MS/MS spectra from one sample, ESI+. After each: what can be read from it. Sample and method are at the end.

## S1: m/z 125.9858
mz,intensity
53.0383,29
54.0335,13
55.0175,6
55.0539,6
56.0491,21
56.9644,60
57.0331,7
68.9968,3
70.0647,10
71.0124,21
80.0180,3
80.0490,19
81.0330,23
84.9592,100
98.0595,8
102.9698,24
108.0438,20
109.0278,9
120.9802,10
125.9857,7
Probably not a sample metabolite as such: calcium adduct ion, CaC3H4NO2+. The spectrum may be mixed. Observed at 10.9 min. Energy setting: 35.

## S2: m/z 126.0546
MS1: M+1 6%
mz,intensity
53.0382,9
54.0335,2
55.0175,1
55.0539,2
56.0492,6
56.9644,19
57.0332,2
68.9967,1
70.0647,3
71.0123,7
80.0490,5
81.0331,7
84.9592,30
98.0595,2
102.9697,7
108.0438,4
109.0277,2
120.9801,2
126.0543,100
C6H8NO2+; most likely C6H7NO2 as [M+H]+. No structure assigned. Observed at 10.9 min. Energy setting: 35.

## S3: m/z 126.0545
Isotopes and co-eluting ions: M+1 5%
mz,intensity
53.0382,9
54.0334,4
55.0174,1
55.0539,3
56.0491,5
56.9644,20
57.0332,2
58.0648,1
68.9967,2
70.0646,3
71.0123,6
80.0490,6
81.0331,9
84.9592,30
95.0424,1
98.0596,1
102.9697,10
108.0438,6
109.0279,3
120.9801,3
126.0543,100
C6H8NO2+; most likely C6H7NO2 as [M+H]+. No structure assigned. Observed at 10.9 min. Energy setting: 35.

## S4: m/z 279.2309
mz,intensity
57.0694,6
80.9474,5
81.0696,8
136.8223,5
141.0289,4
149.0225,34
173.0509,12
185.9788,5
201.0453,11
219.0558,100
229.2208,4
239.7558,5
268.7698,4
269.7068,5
Tentative composition C18H31O2+. This ion alone may not settle the call. The spectrum may be mixed. Observed at 10.9 min. Energy setting: 35.

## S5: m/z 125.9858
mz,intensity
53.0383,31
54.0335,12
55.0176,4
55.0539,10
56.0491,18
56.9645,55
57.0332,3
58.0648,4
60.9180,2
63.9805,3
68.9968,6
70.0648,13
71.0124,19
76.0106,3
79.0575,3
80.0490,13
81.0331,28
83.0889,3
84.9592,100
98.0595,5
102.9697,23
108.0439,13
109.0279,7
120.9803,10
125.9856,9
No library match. Formula: undetermined. The spectrum may be mixed. Observed at 10.9 min. Energy setting: 35.

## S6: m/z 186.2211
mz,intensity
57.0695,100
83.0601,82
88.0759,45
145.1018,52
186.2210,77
Composition C12H28N+; not identified further. Some main peaks are unassigned, so the spectrum may be mixed. Observed at 10.9 min. Energy setting: 35.

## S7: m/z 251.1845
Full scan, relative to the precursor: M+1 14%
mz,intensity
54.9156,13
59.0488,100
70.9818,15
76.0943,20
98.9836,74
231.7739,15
Composition C12H27O5+; not identified further. A better scan would help confirm this. Some main peaks are unassigned, so the spectrum may be mixed. Observed at 10.9 min. Energy setting: 35.

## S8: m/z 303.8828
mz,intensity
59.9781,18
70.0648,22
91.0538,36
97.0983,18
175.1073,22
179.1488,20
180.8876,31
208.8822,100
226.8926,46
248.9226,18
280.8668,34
Likely inorganic or metal-containing ion. The spectrum may be mixed. Observed at 10.9 min. Energy setting: 35.

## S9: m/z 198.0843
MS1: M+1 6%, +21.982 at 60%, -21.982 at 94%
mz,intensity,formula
91.0537,37,
95.0598,100,C5H7N2+
153.0628,61,C5H10N2NaO2+
198.0841,37,C6H13N3NaO3+ (precursor)
Likely Citrulline, NC(=O)NCCCC(N)C(=O)O (C6H13N3O3, [M+Na]+). Class: Carboxylic acids and derivatives. A better scan would help confirm this. Observed at 10.9 min. Energy setting: 35.
Candidates for C6H13N3O3 [M+Na]+, with the chance of each: 0.80 Citrulline, NC(=O)NCCCC(N)C(=O)O | 0.20 not listed

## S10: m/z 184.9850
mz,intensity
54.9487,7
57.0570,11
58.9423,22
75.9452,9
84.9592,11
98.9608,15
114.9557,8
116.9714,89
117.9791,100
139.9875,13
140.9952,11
Likely inorganic or metal-containing ion. Observed at 10.9 min. Energy setting: 35.

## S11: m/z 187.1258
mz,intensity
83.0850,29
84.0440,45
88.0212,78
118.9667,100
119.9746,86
Composition C9H19N2S+; not identified further. A better scan would help confirm this. Some main peaks are unassigned, so the spectrum may be mixed. Observed at 10.9 min. Energy setting: 35.

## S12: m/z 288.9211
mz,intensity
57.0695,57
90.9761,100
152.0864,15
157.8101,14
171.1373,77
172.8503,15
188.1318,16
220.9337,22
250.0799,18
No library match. Formula: undetermined. Observed at 10.9 min. Energy setting: 35.

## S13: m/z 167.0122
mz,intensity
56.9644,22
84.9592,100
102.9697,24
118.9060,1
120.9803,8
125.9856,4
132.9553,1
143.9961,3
Probably not a sample metabolite as such: calcium adduct ion, CaC5H7N2O2+. Observed at 10.9 min. Energy setting: 35.

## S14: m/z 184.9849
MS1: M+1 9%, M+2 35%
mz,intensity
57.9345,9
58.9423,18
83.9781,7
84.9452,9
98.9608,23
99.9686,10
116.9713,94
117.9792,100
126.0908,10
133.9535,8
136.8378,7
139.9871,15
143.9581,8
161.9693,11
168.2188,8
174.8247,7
Likely inorganic or metal-containing ion. Observed at 10.9 min. Energy setting: 35.

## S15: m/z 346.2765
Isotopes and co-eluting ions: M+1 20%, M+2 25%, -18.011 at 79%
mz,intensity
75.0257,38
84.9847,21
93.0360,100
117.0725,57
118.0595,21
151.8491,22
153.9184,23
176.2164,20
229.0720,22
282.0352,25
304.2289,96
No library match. Formula candidates: C19H40NO2S+, score 0.12. Mass differences fit C3H6 to 304.2289. Observed at 10.9 min. Energy setting: 35.

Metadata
Organism or sample type: Homo sapiens
MS platform: Obitrap ID-X Tribrid
Time: 219 days post-mortem
Material: tibial bone
Clinical group: deceased body donor
Decomposition stage: Skeletonised
Method: HILIC, positive ESI, metabolomics
Title: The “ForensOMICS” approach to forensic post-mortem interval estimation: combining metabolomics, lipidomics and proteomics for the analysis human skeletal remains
